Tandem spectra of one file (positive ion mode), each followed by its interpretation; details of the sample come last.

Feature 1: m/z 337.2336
335.2567 (74), 335.2362 (41), 335.1445 (51), 295.2263 (33), 292.2066 (106), 291.1922 (323), 245.1822 (35), 241.2192 (39), 214.2039 (42), 207.1365 (68, C13H19O2+), 205.1228 (29), 195.1088 (36), 194.1285 (179), 194.0844 (38), 193.1241 (999, C12H17O2+), 176.0647 (38), 162.1064 (31), 99.0802 (56, C6H11O+)
Ion formula probably C20H33O4+. This scan alone may not settle the call. tR 6.9 min.

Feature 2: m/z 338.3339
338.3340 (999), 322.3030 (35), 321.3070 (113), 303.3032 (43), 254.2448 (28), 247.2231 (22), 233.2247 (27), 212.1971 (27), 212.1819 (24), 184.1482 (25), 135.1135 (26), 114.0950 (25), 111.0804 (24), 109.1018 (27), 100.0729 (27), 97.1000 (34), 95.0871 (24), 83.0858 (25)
Low-mass fragments fit 109.1018 C8H13+, 97.1000 C7H13+, 95.0871 C7H11+, 83.0858 C6H11+. tR 8.3 min.

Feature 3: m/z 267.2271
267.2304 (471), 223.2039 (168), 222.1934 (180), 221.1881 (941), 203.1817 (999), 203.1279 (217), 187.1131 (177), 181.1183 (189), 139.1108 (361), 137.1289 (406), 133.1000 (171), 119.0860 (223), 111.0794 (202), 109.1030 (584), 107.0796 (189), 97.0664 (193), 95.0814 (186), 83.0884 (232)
Ion formula probably C17H31O2+. This scan alone may not settle the call. tR 6.6 min.

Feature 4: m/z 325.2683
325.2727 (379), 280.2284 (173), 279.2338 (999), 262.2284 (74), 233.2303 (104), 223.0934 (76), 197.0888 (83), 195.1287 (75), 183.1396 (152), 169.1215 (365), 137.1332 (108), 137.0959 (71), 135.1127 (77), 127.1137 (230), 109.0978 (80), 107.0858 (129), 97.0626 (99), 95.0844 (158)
Low-mass fragments fit 137.1332 C10H17+. Candidate ion formulas, none certain: C20H37O3+ (score 0.17, explains 63%). tR 7.4 min.

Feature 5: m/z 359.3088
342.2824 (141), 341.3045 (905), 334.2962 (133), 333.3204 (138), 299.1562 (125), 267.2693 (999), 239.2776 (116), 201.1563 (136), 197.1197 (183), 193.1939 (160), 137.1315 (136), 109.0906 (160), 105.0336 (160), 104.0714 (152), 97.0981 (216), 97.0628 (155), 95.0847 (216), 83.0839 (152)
Low-mass fragments fit 104.0714 C4H10NO2+. tR 7.7 min.

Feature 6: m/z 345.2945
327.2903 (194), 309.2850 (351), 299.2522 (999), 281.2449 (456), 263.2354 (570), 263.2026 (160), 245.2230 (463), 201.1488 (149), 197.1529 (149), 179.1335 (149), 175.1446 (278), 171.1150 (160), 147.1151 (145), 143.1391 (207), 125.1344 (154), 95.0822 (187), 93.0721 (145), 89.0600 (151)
Low-mass fragments fit 125.1344 C9H17+, 89.0600 C4H9O2+. Possible markers: 89.0600 (polyethylene glycol unit). tR 6.5 min.

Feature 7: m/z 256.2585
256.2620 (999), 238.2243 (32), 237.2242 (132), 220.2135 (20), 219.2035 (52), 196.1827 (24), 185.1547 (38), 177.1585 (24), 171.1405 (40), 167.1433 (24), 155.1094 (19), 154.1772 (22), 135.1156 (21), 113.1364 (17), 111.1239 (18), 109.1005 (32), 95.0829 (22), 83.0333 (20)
Unassigned. tR 7.1 min.

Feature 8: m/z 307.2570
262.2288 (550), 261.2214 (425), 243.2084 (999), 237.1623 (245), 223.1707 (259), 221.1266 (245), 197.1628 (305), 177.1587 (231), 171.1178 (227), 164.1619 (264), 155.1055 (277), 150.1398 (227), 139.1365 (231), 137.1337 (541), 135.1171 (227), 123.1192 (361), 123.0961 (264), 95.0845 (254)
Unknown. tR 7.0 min.

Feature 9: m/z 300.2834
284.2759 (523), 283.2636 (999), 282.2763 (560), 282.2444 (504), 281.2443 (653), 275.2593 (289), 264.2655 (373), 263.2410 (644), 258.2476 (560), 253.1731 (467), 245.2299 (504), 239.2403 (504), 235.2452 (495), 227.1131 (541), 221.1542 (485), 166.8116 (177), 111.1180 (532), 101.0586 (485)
Mass differences fit H2O to 282.2763, 2 H2O to 264.2655. tR 6.8 min.

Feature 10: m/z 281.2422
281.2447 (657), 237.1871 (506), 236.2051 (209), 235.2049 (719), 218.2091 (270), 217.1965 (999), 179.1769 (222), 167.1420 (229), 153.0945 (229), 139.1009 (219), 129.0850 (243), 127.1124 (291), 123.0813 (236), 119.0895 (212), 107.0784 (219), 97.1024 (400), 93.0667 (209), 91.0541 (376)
Mass differences fit C2H6O to 235.2049. tR 6.9 min.

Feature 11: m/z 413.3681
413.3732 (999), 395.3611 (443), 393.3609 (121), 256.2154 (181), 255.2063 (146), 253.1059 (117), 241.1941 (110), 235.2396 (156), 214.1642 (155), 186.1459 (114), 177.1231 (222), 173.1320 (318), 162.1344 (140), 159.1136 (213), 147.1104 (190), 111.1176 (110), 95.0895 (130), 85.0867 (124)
Mass differences fit H2O to 395.3611. Low-mass fragments fit 111.1176 C8H15+. Candidate ion formulas, none certain: C24H49N2O3+ (score 0.23, explains 54%). tR 8.3 min.

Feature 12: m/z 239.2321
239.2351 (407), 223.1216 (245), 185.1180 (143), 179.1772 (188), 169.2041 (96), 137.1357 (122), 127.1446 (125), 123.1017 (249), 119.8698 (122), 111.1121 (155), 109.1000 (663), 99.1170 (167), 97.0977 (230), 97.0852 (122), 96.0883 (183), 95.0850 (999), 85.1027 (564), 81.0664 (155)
No annotation. tR 7.6 min.

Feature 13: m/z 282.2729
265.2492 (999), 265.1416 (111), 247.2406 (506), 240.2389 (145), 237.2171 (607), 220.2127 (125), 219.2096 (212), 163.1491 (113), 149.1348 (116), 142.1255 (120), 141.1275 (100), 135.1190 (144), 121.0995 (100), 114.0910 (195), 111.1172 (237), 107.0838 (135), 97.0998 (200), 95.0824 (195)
Mass differences fit NH3 to 265.2492, C2H7N to 237.2171. tR 7.2 min.

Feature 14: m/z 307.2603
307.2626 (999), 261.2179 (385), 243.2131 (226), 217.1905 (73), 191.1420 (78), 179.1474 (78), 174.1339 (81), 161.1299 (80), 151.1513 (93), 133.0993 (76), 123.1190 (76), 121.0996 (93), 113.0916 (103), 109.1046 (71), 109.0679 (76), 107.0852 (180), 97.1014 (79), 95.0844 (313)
The ion is C20H35O2+. tR 7.0 min.

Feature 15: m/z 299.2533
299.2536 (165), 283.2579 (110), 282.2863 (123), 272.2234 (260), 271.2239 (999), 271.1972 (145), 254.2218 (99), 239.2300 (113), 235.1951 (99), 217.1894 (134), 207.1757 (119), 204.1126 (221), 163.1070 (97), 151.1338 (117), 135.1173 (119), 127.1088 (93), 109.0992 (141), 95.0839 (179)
Mass differences fit C2H4 to 271.2239. tR 7.2 min.

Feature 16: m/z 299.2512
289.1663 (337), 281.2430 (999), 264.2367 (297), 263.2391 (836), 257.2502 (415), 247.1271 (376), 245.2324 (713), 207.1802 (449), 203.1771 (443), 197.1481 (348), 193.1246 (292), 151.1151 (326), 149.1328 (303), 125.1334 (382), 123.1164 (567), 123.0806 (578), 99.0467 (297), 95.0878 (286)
Mass differences fit H2O to 281.2430. Low-mass fragments fit 125.1334 C9H17+. tR 6.5 min.

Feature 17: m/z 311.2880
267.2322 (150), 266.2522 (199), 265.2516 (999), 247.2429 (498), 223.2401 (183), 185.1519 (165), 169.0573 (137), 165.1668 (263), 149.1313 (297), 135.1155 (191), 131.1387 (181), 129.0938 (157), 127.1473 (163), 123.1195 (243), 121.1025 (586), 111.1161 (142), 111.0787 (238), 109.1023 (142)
Low-mass fragments fit 111.1161 C8H15+, 109.1023 C8H13+. tR 7.5 min.

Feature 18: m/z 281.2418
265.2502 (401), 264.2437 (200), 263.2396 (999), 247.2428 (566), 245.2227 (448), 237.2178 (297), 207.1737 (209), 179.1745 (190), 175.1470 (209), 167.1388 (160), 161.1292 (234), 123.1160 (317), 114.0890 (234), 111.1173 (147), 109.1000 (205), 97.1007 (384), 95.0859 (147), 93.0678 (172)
Mass differences fit 2 H2O to 245.2227. tR 7.2 min.

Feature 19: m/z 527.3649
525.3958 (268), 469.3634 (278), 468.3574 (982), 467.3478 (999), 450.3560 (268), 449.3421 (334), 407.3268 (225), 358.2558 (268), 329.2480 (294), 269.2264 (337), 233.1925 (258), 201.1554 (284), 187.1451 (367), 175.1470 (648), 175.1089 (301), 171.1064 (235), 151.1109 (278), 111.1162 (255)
Mass differences fit C2H4O2 to 467.3478. Low-mass fragments fit 111.1162 C8H15+. tR 7.8 min.

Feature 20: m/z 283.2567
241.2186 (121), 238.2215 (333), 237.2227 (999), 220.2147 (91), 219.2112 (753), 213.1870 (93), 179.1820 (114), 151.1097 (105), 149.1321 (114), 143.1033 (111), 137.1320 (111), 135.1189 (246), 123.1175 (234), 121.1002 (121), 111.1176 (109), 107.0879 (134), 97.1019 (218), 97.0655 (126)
Unknown. tR 7.0 min.

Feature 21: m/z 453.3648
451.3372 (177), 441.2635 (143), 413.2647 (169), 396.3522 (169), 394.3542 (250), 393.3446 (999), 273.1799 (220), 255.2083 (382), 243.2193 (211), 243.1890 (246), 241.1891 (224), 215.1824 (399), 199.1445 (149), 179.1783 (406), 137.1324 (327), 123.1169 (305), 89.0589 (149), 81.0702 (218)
Mass differences fit C2H4O2 to 393.3446. Low-mass fragments fit 89.0589 C4H9O2+. tR 8.2 min.

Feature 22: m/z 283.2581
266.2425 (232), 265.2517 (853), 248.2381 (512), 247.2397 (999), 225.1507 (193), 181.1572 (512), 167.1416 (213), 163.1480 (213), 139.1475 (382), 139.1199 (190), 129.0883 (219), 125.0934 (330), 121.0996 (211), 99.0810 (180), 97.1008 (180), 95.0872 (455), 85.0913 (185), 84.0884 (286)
Ion formula probably C18H35O2+. This scan alone may not settle the call. tR 7.6 min.

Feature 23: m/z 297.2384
297.2389 (457), 295.2231 (155), 295.1568 (99), 280.2320 (324), 279.2316 (999, C18H31O2+), 277.2161 (155), 257.2443 (133), 235.2353 (107), 209.1487 (90), 169.1218 (385, C10H17O2+), 162.1337 (84), 147.1095 (95), 128.1133 (86), 119.0879 (89), 109.0972 (226), 99.0463 (114), 95.0855 (336, C7H11+), 91.0550 (99, C7H7+)
Ion formula probably C18H33O3+. This scan alone may not settle the call. tR 6.3 min.

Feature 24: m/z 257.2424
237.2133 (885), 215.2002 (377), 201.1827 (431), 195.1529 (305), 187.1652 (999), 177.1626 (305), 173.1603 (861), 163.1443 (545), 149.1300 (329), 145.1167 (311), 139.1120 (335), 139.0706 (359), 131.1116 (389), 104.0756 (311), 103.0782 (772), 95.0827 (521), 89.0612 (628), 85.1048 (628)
Mass differences fit C4H8 to 201.1827. tR 7.5 min.

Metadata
Organism or sample type: Mus musculus
Instrument: maXis
Preparation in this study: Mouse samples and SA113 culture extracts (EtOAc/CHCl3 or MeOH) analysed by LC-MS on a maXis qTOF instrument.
Sample: group: G2
Project: Staphylococcus aureus SA113 - Mice atopic dermatitis experiments
